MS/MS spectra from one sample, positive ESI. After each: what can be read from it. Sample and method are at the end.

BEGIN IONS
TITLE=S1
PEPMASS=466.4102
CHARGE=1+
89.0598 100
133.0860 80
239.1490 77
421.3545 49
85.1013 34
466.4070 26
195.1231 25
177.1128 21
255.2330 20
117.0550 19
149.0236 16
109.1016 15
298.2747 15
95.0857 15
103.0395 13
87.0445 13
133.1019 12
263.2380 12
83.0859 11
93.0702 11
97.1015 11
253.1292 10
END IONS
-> Assigned ions: 239.1490 C10H23O6+, 195.1231 C8H19O5+, 117.0550 C5H9O3+, 109.1016 C8H13+, 95.0857 C7H11+, 85.1013 C6H13+. Tentatively CCCCCCCCCCCCCCCOCCOCCOCCOCCOCCO or a related isomer (C25H52O6, [M+NH4]+). Confidence 0.52. Retention time: 11.2 min.
Chance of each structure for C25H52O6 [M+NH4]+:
CCCCCCCCCCCCCCCOCCOCCOCCOCCOCCO: 0.44
not listed: 0.56

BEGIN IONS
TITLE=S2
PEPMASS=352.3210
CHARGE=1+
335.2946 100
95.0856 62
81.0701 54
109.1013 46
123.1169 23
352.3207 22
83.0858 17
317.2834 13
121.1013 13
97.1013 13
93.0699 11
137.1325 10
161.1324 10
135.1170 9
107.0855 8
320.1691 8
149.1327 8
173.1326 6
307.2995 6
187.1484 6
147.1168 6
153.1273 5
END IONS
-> Main product ions: 335.2946 C22H39O2+, 123.1169 C9H15+, 109.1013 C8H13+, 95.0856 C7H11+, 83.0858 C6H11+, 81.0701 C6H9+. Tentatively the lipid FA 22:3 (C22H38O2, [M+NH4]+). Confidence 0.55. Retention time: 11.1 min.

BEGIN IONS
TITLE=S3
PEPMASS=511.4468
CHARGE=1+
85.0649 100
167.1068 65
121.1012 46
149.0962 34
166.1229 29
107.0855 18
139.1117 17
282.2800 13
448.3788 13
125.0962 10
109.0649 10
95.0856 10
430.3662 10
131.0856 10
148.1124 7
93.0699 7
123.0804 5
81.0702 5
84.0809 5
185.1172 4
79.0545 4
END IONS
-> Fragment formulas: 167.1068 C10H15O2+, 149.0962 C10H13O+, 121.1012 C9H13+, 85.0649 C5H9O+. Ion formula probably C30H59N2O4+. Confidence 0.65. Retention time: 11.3 min.

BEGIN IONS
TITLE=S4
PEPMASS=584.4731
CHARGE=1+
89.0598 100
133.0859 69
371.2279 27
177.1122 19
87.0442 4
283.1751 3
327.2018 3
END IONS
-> Fragments: 371.2279 C16H35O9+, 133.0859 C6H13O3+, 89.0598 C4H9O2+. Tentatively CCCCCCCCCCCCCCOCCOCCOCCOCCOCCOCCOCCOCCO or a related isomer (C30H62O9, [M+NH4]+). Confidence 0.60. Retention time: 11.3 min.
Chance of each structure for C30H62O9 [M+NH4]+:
CCCCCCCCCCCCCCOCCOCCOCCOCCOCCOCCOCCOCCO: 0.60
not listed: 0.40

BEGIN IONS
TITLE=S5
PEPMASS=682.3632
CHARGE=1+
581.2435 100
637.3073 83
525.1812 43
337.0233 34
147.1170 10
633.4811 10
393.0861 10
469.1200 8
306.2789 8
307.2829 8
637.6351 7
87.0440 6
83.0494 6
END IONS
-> Small ions: 147.1170 C11H15+, 87.0440 C4H7O2+, 83.0494 C5H7O+. Retention time: 11.1 min.

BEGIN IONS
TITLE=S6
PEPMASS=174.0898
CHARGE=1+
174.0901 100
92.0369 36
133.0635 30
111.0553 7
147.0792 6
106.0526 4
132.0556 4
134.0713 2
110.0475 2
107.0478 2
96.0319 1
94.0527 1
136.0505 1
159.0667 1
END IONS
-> Mass differences fit HCN to 147.0792. Small ions: 134.0713 C7H8N3+, 132.0556 C7H6N3+. Retention time: 11.3 min.

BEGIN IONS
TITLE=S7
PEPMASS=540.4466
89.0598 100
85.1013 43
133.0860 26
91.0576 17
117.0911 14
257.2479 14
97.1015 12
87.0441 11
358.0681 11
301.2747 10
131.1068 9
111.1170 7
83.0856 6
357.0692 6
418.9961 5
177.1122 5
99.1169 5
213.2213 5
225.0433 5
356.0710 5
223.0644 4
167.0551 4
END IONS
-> Peaks explained: 117.0911 C6H13O2+, 85.1013 C6H13+. Tentatively CCCCCCCCCCCCCCOCCOCCOCCOCCOCCOCCOCCO or a related isomer (C28H58O8, [M+NH4]+). Class: Organooxygen compounds. Confidence 0.52. Retention time: 11.3 min.
Chance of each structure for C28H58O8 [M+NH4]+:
CCCCCCCCCCCCCCOCCOCCOCCOCCOCCOCCOCCO: 0.16
CCCCCCCCCCCCOCC(C)OCC(C)OCCOCCOCCOCCOCCO: 0.06
not listed: 0.78

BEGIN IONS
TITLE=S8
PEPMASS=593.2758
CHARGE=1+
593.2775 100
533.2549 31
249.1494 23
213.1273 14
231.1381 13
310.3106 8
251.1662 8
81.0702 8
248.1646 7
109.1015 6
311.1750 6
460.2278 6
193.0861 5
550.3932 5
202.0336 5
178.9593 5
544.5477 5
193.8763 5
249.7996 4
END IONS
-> Fragments: 533.2549 C33H33N4O3+, 249.1494 C15H21O3+, 231.1381 C15H19O2+, 213.1273 C15H17O+. Ion formula probably C35H37N4O5+. Confidence 0.64. Retention time: 11.4 min.

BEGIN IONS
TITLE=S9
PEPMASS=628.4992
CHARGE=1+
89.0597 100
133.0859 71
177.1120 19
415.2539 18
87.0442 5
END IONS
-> Fragment formulas: 415.2539 C18H39O10+, 177.1120 C8H17O4+, 133.0859 C6H13O3+, 89.0597 C4H9O2+, 87.0442 C4H7O2+. Tentatively CCCCCCCCCCCCCCOCCOCCOCCOCCOCCOCCOCCOCCOCCO or a related isomer (C32H66O10, [M+NH4]+). Class: Organooxygen compounds. Confidence 0.66. Retention time: 11.3 min.
Chance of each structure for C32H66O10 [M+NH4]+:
CCCCCCCCCCCCCCOCCOCCOCCOCCOCCOCCOCCOCCOCCO: 0.66
not listed: 0.34

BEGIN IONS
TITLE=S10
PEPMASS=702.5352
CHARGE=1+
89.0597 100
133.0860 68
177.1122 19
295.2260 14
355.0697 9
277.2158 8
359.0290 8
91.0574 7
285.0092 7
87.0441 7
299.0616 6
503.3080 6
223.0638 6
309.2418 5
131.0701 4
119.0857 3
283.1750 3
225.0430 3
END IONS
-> Assigned ions: 177.1122 C8H17O4+, 133.0860 C6H13O3+, 89.0597 C4H9O2+. Ion formula probably C35H76NO12+. Confidence 0.58. Retention time: 11.1 min.
Chance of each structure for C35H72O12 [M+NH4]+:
CCCCCCCCCCCCCOCCOCCOCCOCCOCCOCCOCCOCCOCCOCCOCCO: 0.41
not listed: 0.59

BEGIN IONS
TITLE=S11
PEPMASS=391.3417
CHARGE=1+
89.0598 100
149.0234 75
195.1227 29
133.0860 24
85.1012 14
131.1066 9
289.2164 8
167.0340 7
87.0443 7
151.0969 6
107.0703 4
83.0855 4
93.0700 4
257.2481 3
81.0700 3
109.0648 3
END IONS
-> Assigned ions: 195.1227 C8H19O5+, 131.1066 C7H15O2+, 85.1012 C6H13+. Tentatively 2-[2-[2-(2-tetradecoxyethoxy)ethoxy]ethoxy]ethanol, CCCCCCCCCCCCCCOCCOCCOCCOCCO or a related isomer (C22H46O5, [M+H]+). Class: Organooxygen compounds. Confidence 0.70. Retention time: 11.4 min.
Chance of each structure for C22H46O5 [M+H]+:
2-[2-[2-(2-tetradecoxyethoxy)ethoxy]ethoxy]ethanol, CCCCCCCCCCCCCCOCCOCCOCCOCCO: 0.70
not listed: 0.30

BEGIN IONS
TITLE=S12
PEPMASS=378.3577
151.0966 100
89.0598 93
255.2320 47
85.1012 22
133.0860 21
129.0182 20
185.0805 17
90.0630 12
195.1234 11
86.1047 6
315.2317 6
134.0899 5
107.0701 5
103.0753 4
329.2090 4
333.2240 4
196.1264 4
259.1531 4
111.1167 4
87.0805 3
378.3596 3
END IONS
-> Main product ions: 151.0966 C6H15O4+, 107.0701 C4H11O3+, 103.0753 C5H11O2+, 85.1012 C6H13+. Tentatively 2-[2-(2-pentadecoxyethoxy)ethoxy]ethanol, CCCCCCCCCCCCCCCOCCOCCOCCO or a related isomer (C21H44O4, [M+NH4]+). Confidence 0.52. Retention time: 11.1 min.
Chance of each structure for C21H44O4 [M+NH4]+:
2-[2-(2-pentadecoxyethoxy)ethoxy]ethanol, CCCCCCCCCCCCCCCOCCOCCOCCO: 0.52
not listed: 0.48

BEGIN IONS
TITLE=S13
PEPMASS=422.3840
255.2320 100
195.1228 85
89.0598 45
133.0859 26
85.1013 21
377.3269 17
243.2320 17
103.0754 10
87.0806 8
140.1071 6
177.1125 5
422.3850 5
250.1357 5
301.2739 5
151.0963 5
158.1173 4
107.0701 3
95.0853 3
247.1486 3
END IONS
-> Main product ions: 377.3269 C21H45O5+, 195.1228 C8H19O5+, 103.0754 C5H11O2+, 85.1013 C6H13+. Likely formula C23H48O5 ([M+NH4]+, ion C23H52NO5+). Confidence 0.76. Retention time: 11.1 min.
Chance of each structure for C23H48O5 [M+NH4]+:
2-[2-[2-(2-pentadecoxyethoxy)ethoxy]ethoxy]ethanol, CCCCCCCCCCCCCCCOCCOCCOCCOCCO: 0.18
not listed: 0.82

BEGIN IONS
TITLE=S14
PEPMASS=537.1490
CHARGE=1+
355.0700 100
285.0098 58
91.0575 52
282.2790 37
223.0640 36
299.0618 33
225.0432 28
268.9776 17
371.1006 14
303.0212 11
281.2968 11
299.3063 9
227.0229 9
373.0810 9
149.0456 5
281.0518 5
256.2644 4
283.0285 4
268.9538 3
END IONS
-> Likely siloxane background ion. Confidence 0.95. Retention time: 11.3 min.

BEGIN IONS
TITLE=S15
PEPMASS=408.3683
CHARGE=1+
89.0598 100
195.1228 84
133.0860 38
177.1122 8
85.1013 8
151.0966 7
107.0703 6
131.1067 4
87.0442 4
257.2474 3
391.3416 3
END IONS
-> Assigned ions: 195.1228 C8H19O5+, 151.0966 C6H15O4+, 107.0703 C4H11O3+, 85.1013 C6H13+. Tentatively 2-[2-[2-(2-tetradecoxyethoxy)ethoxy]ethoxy]ethanol, CCCCCCCCCCCCCCOCCOCCOCCOCCO or a related isomer (C22H46O5, [M+NH4]+). Class: Organooxygen compounds. Confidence 0.64. Retention time: 11.3 min.
Chance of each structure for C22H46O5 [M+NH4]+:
2-[2-[2-(2-tetradecoxyethoxy)ethoxy]ethoxy]ethanol, CCCCCCCCCCCCCCOCCOCCOCCOCCO: 0.64
not listed: 0.36

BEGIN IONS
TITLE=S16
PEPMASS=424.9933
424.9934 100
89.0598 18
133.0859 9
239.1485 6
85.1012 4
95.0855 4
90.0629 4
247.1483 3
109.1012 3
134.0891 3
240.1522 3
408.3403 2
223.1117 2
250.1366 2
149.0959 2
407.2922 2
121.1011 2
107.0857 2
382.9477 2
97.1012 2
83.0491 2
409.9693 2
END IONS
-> Mass differences fit C3H6 to 382.9477. Small ions: 133.0859 C6H13O3+, 109.1012 C8H13+, 95.0855 C7H11+, 89.0598 C4H9O2+, 85.1012 C6H13+. Retention time: 11.1 min.

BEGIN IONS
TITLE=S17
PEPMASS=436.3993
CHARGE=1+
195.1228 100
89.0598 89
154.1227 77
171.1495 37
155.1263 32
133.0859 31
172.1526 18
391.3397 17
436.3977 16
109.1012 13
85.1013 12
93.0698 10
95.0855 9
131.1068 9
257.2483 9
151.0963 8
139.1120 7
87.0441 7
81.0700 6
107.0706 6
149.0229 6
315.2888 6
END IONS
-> Peaks explained: 195.1228 C8H19O5+, 154.1227 C9H16NO+, 109.1012 C8H13+, 85.1013 C6H13+. Ion formula probably C24H54NO5+. Confidence 0.79. Retention time: 11.4 min.

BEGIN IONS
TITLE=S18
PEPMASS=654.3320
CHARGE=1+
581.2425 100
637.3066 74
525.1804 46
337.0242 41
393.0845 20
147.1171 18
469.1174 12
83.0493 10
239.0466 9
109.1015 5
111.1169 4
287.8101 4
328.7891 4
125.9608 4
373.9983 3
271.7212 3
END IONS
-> Peaks explained: 637.3066 C33H51O8P2+, 581.2425 C29H43O8P2+, 525.1804 C25H35O8P2+, 469.1174 C21H27O8P2+, 337.0242 C11H15O8P2+, 147.1171 C11H15+. [M+NH4]+ of C33H50O8P2; best candidate, uncertain: CC(C)(C)c1ccc(OP2(=O)OCC3(CO2)COP(=O)(Oc2ccc(C(C)(C)C)cc2C(C)(C)C)OC3)c(C(C)(C)C)c1. Class: Organic phosphoric acids and derivatives. Confidence 0.66. Retention time: 11.1 min.
Chance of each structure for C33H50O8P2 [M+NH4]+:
CC(C)(C)c1ccc(OP2(=O)OCC3(CO2)COP(=O)(Oc2ccc(C(C)(C)C)cc2C(C)(C)C)OC3)c(C(C)(C)C)c1: 0.66
not listed: 0.34

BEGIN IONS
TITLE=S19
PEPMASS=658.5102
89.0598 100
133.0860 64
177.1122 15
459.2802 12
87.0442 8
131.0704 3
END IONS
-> Fragments: 133.0860 C6H13O3+, 89.0598 C4H9O2+. Likely formula C33H68O11 ([M+NH4]+, ion C33H72NO11+). Class: Organooxygen compounds. Confidence 0.78. Retention time: 11.1 min.
Chance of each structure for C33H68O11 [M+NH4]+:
C13-Alcohol-10-ethoxylate, CCCCCCCCCCCCCOCCOCCOCCOCCOCCOCCOCCOCCOCCOCCO: 0.23
CCCCCCCCCCCC(C)OCCOCCOCCOCCOCCOCCOCCOCCOCCOCCO: 0.20
CC(C)CCCCCCCCCCOCCOCCOCCOCCOCCOCCOCCOCCOCCOCCO: 0.05
not listed: 0.52

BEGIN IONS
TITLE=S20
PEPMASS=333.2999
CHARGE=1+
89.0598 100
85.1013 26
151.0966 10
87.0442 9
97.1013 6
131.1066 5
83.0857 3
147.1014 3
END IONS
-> Peaks explained: 151.0966 C6H15O4+, 85.1013 C6H13+. Tentatively 2-[2-(2-tridecoxyethoxy)ethoxy]ethanol, CCCCCCCCCCCCCOCCOCCOCCO or a related isomer (C19H40O4, [M+H]+). Class: Organooxygen compounds. Confidence 0.51. Retention time: 11.2 min.
Chance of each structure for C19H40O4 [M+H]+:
2-[2-(2-tridecoxyethoxy)ethoxy]ethanol, CCCCCCCCCCCCCOCCOCCOCCO: 0.17
not listed: 0.83

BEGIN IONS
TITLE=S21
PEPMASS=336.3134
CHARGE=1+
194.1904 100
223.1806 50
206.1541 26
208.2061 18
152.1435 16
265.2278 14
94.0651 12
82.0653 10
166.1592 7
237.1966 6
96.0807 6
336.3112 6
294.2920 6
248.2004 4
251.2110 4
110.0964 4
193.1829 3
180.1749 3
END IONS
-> Small ions: 96.0807 C6H10N+, 94.0651 C6H8N+, 82.0653 C5H8N+. Retention time: 11.3 min.

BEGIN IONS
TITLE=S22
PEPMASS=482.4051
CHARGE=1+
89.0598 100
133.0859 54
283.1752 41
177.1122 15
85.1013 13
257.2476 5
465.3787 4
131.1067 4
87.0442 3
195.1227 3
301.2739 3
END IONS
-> Fragment formulas: 283.1752 C12H27O7+, 257.2476 C16H33O2+, 85.1013 C6H13+. Likely formula C25H52O7 ([M+NH4]+, ion C25H56NO7+). Class: Organooxygen compounds. Confidence 0.87. Retention time: 11.1 min.
Chance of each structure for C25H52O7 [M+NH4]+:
CCCCCCCCCCCCCOCCOCCOCCOCCOCCOCCO: 0.27
CCCCCCCCCCCC(C)OCCOCCOCCOCCOCCOCCO (in silico): 0.08
not listed: 0.65

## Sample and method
Source given for the study: environmental samples
Acquired on: Q Exactive
Study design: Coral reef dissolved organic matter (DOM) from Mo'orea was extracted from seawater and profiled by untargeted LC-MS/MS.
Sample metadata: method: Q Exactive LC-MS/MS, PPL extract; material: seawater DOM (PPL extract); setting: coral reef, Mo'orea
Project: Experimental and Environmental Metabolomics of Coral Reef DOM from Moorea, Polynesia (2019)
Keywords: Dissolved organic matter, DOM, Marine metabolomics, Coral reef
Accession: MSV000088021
